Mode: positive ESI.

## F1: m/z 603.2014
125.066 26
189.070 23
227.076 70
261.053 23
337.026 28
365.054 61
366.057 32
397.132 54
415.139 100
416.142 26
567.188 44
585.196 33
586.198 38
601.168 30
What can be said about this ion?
No confident formula. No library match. It comes off at 322 s.

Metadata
Sample origin: Homo sapiens
Mass spectrometer: maXis
Preparation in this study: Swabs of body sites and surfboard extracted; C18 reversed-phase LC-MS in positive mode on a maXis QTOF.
Run details: material: surfboard surface swab; method: C18 reversed phase, positive mode, maXis
Title: Surferbiome Ireland
Repository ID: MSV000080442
